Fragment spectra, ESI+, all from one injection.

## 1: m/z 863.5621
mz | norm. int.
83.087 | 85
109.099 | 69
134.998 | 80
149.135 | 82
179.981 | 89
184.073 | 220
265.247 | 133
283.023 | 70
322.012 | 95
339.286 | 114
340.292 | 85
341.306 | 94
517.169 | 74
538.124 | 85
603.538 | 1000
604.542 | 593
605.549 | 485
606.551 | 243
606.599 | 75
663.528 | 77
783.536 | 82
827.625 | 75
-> Tentative composition C45H84O13P+. Class: Glycerophospholipids. Confidence 0.75. RT 8.7 min.
Fragment ions: 783.536 C40H80O12P+ loss of C5H4O | 605.549 C39H73O4+ | 604.542 C39H72O4+• | 339.286 C21H39O3+ | 184.073 C9H12O4+•

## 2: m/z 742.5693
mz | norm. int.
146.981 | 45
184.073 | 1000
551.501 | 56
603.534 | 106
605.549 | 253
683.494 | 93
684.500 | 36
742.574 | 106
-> Likely formula C42H80NO7P ([M+H]+, ion C42H81NO7P+). This scan alone may not settle the call. Confidence 0.71. RT 8.8 min.
Fragment ions: 742.574 C42H81NO7P+ precursor | 683.494 C39H72O7P+ loss of C3H9N | 605.549 C39H73O4+ loss of C3H8NO3P | 603.534 C39H71O4+ loss of C3H10NO3P | 551.501 C35H67O4+ loss of C7H14NO3P | 184.073 C5H15NO4P+

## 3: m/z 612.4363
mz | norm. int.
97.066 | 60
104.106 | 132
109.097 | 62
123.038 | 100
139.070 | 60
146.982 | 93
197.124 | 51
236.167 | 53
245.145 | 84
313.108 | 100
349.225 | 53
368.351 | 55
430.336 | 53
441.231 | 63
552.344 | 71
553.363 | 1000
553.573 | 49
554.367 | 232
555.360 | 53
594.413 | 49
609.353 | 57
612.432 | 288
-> Tentatively the lipid LPC O-24:2 (C32H64NO6P, [M+Na]+). Another ion of the same compound would help confirm this. Confidence 0.68. RT 8.8 min.
Fragment ions: 612.432 C32H64NNaO6P+ precursor | 553.363 C29H55NaO6P+ loss of C3H9N | 368.351 C23H46NO2+ | 146.982 C2H5NaO4P+ | 104.106 C5H14NO+

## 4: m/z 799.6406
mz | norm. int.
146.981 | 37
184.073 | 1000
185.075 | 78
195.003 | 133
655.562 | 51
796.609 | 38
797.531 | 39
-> Likely the lipid PC O-38:3 (C46H88NO7P, [M+H]+). The selected precursor is its M+1 isotope peak. Confidence 0.73. RT 8.8 min.

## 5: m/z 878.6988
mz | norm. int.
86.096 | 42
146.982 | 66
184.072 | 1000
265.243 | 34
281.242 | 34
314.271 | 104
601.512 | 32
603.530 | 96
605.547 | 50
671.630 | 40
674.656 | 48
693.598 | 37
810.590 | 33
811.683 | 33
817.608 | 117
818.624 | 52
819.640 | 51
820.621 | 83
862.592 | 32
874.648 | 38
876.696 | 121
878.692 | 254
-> Likely the lipid PC O-44:5 (C52H96NO7P, [M+H]+). Confidence 0.75. RT 8.9 min.
Fragment ions: 878.692 C52H97NO7P+ precursor | 820.621 C48H87NO7P+ loss of C4H10 | 605.547 C39H73O4+ | 603.530 C39H71O4+ | 184.072 C5H15NO4P+ | 146.982 C4H4O4P+ | 86.096 C5H12N+

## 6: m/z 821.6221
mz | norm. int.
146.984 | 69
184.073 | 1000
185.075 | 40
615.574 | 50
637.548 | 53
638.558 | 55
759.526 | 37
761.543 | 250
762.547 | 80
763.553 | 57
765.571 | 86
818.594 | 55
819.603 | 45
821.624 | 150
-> Tentatively the lipid PC O-40:6 (C48H86NO7P, [M+H]+). The selected precursor is its M+1 isotope peak. Confidence 0.68. RT 8.9 min.

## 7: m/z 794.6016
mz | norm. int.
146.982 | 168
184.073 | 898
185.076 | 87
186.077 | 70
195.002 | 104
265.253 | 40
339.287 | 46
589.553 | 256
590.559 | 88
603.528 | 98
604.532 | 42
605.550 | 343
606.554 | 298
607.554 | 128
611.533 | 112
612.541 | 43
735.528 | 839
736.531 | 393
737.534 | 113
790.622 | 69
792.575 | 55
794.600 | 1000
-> Tentatively the lipid PC O-38:5 (C46H84NO7P, [M+H]+). This scan alone may not settle the call. Confidence 0.68. RT 8.9 min.
Fragment ions: 794.600 C46H85NO7P+ precursor | 735.528 C43H76O7P+ loss of C3H9N | 612.541 C37H75NO3P+ loss of C9H10O4 | 611.533 C41H71O3+ loss of C5H14NO4P | 603.528 C39H71O4+ loss of C7H14NO3P | 589.553 C39H73O3+ | 339.287 C21H39O3+ | 184.073 C5H15NO4P+

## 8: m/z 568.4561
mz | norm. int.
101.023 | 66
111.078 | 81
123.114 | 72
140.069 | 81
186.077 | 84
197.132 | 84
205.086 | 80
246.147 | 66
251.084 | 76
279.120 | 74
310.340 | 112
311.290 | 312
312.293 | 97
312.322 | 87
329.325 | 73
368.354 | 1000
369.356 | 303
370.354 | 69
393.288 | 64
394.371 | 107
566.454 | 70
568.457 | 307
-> Tentative composition C33H62NO6+. This scan alone may not settle the call. RT 9.0 min.

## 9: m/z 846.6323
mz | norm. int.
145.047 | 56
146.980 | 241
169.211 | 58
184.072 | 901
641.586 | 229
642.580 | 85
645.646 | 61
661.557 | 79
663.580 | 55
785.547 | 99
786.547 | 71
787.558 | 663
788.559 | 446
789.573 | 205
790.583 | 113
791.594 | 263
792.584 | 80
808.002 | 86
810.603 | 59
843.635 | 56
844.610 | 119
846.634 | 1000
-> Tentative composition C48H90NNaO7P+. Class: Glycerophospholipids. Confidence 0.58. RT 9.0 min.
Fragment ions: 846.634 C48H90NNaO7P+ precursor | 791.594 C47H84O7P+ loss of CH6NNa | 789.573 C45H83NaO7P+ loss of C3H7N | 787.558 C45H81NaO7P+ loss of C3H9N | 146.980 C2H5NaO4P+ | 145.047 C4H10NaO4+

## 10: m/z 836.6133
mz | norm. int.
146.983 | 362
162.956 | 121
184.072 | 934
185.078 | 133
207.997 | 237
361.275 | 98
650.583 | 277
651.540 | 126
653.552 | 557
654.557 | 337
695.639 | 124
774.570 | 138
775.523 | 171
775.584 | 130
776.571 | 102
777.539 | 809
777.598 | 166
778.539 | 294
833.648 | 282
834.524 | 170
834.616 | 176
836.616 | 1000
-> Neutral losses: C3H9N to 777.539. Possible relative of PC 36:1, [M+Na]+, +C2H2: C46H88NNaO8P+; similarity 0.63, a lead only. RT 9.0 min.

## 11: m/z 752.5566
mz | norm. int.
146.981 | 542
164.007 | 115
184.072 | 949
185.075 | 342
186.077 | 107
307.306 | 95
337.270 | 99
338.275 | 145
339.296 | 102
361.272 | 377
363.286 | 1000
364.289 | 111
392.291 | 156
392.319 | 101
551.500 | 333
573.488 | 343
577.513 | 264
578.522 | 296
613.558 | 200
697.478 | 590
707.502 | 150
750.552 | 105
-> Tentative composition C43H79NO7P+. Class: Glycerophospholipids. Confidence 0.75. RT 9.0 min.
Fragment ions: 577.513 C37H69O4+ loss of C6H10NO3P | 551.500 C35H67O4+ | 363.286 C23H39O3+ | 361.272 C23H37O3+ | 337.270 C21H37O3+ | 184.072 C5H15NO4P+

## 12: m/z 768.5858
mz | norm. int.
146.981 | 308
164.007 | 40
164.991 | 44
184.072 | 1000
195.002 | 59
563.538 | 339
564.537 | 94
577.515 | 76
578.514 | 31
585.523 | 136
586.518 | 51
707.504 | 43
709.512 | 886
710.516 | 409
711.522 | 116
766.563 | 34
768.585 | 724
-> Likely formula C44H82NO7P ([M+H]+, ion C44H83NO7P+). This scan alone may not settle the call. Confidence 0.75. RT 9.1 min.
Fragment ions: 768.585 C44H83NO7P+ precursor | 709.512 C41H74O7P+ loss of C3H9N | 586.518 C38H68NO3+ loss of C6H15O4P | 585.523 C39H69O3+ loss of C5H14NO4P | 577.515 C37H69O4+ loss of C7H14NO3P | 563.538 C37H71O3+ | 184.072 C5H15NO4P+

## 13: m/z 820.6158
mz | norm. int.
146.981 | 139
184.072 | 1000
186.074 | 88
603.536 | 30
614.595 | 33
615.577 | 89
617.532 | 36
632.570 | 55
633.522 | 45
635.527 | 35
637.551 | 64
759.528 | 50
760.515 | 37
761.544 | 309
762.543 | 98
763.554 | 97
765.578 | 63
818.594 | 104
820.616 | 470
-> Likely formula C48H86NO7P ([M+H]+, ion C48H87NO7P+). Class: Glycerophospholipids. This scan alone may not settle the call. Confidence 0.85. RT 9.1 min.
Fragment ions: 820.616 C48H87NO7P+ precursor | 763.554 C45H80O7P+ loss of C3H7N | 762.543 C44H77NO7P+ loss of C4H10 | 761.544 C45H78O7P+ loss of C3H9N | 184.072 C5H15NO4P+

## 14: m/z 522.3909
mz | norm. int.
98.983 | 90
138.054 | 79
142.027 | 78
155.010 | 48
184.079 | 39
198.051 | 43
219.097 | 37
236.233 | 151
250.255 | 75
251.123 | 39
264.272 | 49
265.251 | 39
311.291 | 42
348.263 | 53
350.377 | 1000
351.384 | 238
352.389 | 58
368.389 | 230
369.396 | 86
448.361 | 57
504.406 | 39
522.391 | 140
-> Likely formula C27H56NO6P ([M+H]+, ion C27H57NO6P+). Class: Glycerophospholipids. Confidence 0.94. RT 9.2 min.
Fragment ions: 522.391 C27H57NO6P+ precursor | 350.377 C24H48N+ loss of C3H9O6P | 348.263 C18H39NO3P+ loss of C9H18O3 | 311.291 C20H39O2+ | 198.051 C5H13NO5P+ | 155.010 C3H8O5P+ | 138.054 C7H8NO2+ | 98.983 H4O4P+

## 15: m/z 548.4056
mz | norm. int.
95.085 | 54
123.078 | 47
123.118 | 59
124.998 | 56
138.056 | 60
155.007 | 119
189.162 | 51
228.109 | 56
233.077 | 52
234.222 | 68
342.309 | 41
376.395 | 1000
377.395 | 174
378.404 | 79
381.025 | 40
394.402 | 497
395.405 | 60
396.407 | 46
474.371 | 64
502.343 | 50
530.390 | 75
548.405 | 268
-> Tentative composition C29H59NO6P+. This scan alone may not settle the call. RT 9.2 min.

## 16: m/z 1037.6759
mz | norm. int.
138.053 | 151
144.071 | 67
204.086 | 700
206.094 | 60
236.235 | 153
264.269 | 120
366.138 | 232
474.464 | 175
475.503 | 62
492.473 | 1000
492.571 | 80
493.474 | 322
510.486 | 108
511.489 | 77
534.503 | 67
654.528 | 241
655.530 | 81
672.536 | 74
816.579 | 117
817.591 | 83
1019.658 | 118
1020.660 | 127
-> Likely formula C52H96N2O18 ([M+H]+, ion C52H97N2O18+). This scan alone may not settle the call. Confidence 0.75. RT 9.2 min.
Fragment ions: 1020.660 C52H96N2O17+• | 1019.658 C52H95N2O17+ loss of H2O | 817.591 C40H85N2O14+ | 816.579 C44H82NO12+ | 672.536 C38H74NO8+ | 654.528 C38H72NO7+ | 510.486 C32H64NO3+ | 492.473 C32H62NO2+ | 474.464 C32H60NO+ | 366.138 C14H24NO10+ | 264.269 C18H34N+ | 236.235 C16H30N+ | 206.094 C15H12N+ | 204.086 C8H14NO5+ | 138.053 C7H8NO2+
Chance of each structure for C52H96N2O18 [M+H]+: GA2 d18:1/14:0, CCCCCCCCCCCCCC=CC(O)C(COC1OC(CO)C(OC2OC(CO)C(OC3OC(CO)C(O)C(O)C3NC(C)=O)C(O)C2O)C(O)C1O)NC(=O)CCCCCCCCCCCCC, p=5% | GA2 d20:1/12:0, CCCCCCCCCCCCCCCC=CC(O)C(COC1OC(CO)C(OC2OC(CO)C(OC3OC(CO)C(O)C(O)C3NC(C)=O)C(O)C2O)C(O)C1O)NC(=O)CCCCCCCCCCC, p=5% | GA2 d18:0/14:1, CCCCC=CCCCCCCCC(=O)NC(COC1OC(CO)C(OC2OC(CO)C(OC3OC(CO)C(O)C(O)C3NC(C)=O)C(O)C2O)C(O)C1O)C(O)CCCCCCCCCCCCCCC, p=4% | none of these, p=86%

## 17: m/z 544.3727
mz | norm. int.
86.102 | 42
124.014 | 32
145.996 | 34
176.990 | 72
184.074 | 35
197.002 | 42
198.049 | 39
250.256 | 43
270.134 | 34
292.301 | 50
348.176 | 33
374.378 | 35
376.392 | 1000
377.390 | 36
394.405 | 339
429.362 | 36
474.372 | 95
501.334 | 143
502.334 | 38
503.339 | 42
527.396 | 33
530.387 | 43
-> Tentative composition C27H56NNaO6P+. Confidence 0.57. RT 9.3 min.
Fragment ions: 376.392 C26H50N+ loss of CH6NaO6P | 176.990 C3H7NaO5P+

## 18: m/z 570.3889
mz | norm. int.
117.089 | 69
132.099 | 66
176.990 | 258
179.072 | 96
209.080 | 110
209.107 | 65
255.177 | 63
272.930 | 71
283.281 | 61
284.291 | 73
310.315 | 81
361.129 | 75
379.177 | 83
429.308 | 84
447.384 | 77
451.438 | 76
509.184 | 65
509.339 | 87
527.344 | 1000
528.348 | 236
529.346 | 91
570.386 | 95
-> Tentatively the lipid LPE O-24:2 (C29H58NO6P, [M+Na]+). This scan alone may not settle the call. Confidence 0.64. RT 9.3 min.
Fragment ions: 570.386 C29H58NNaO6P+ precursor | 527.344 C27H53NaO6P+ loss of C2H5N

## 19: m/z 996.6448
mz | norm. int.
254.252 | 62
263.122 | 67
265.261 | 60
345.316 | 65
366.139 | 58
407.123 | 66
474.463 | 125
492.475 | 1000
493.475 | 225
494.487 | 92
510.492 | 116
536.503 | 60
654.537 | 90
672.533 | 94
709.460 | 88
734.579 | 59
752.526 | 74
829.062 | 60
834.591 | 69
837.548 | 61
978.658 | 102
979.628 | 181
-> Likely formula C50H93NO18 ([M+H]+, ion C50H94NO18+). Class: Sphingolipids. Confidence 0.75. RT 9.3 min.
Fragment ions: 837.548 C43H81O15+ loss of C7H13NO3 | 834.591 C44H84NO13+ loss of C6H10O5 | 672.533 C38H74NO8+ | 493.475 C36H61+ | 492.475 C32H62NO2+ | 474.463 C32H60NO+ | 407.123 C27H19O4+ | 366.139 C14H24NO10+

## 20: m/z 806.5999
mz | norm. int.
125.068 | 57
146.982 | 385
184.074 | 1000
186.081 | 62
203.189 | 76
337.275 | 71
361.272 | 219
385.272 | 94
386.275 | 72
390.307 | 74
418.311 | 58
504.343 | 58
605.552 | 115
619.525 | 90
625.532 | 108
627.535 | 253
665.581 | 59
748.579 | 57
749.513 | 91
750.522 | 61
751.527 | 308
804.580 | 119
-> Tentative composition C47H85NO7P+. This scan alone may not settle the call. Confidence 0.66. RT 9.3 min.
Fragment ions: 605.552 C42H71NO+• | 504.343 C26H51NO6P+ | 385.272 C25H37O3+ | 361.272 C23H37O3+ | 184.074 C12H10NO+

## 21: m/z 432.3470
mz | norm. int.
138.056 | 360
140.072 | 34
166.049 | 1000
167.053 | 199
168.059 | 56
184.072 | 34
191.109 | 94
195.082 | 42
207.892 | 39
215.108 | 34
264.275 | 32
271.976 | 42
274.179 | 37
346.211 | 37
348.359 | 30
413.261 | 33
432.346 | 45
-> Tentative composition C27H46NO3+. This scan alone may not settle the call. Confidence 0.76. RT 9.4 min.
Fragment ions: 432.346 C27H46NO3+ precursor | 166.049 C8H8NO3+

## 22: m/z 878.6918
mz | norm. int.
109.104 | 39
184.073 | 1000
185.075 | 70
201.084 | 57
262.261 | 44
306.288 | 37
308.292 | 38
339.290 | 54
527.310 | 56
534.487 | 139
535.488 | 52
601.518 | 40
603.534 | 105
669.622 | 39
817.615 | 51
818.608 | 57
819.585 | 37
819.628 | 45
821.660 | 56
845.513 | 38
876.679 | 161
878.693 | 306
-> Tentative composition C52H97NO7P+. This scan alone may not settle the call. Confidence 0.71. RT 9.5 min.
Fragment ions: 878.693 C52H97NO7P+ precursor | 603.534 C39H71O4+ | 601.518 C39H69O4+ | 535.488 C38H63O+ | 534.487 C34H64NO3+ | 527.310 C28H48O7P+ | 184.073 C5H15NO4P+

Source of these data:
Sample origin: Homo sapiens
Mass spectrometer: maXis
Extract: ethyl acetate and methanol
Method: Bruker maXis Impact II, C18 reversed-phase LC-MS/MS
Clinical group: cystic fibrosis
Material: sputum
Title: Longitudinal CF Sputum Samples
